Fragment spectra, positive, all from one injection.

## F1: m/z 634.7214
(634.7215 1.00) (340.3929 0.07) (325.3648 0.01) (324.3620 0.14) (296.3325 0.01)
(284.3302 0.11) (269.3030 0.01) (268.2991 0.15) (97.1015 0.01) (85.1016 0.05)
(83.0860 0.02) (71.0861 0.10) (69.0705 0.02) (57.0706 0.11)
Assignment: Tentative composition C44H92N+. Elutes at 18.4 min.
Annotated peaks: 57.0706 = C4H9+; 69.0705 = C5H9+; 71.0861 = C5H11+; 83.0860 = C6H11+; 85.1016 = C6H13+; 97.1015 = C7H13+; 296.3325 = C20H42N+; 324.3620 = C22H46N+; 634.7215 = C44H92N+ (precursor)

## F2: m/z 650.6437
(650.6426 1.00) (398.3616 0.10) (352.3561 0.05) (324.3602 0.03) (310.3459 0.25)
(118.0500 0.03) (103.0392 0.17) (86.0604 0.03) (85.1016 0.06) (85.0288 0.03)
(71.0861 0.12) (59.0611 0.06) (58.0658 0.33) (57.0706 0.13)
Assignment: Tentative composition C42H84NO3+. Elutes at 18.4 min.
Annotated peaks: 57.0706 = C4H9+; 58.0658 = C3H8N+; 71.0861 = C5H11+; 85.0288 = C4H5O2+; 85.1016 = C6H13+; 86.0604 = C4H8NO+; 103.0392 = C4H7O3+; 118.0500 = C4H8NO3+; 650.6426 = C42H84NO3+ (precursor)

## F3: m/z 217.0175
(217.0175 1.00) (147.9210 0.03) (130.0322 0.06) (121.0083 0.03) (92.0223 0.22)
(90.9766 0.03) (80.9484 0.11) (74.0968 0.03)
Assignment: Likely inorganic or metal-containing ion. This scan alone may not settle the call. Elutes at 18.4 min.

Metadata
Sample origin: Homo sapiens
Instrument: Q-Exactive MS
Study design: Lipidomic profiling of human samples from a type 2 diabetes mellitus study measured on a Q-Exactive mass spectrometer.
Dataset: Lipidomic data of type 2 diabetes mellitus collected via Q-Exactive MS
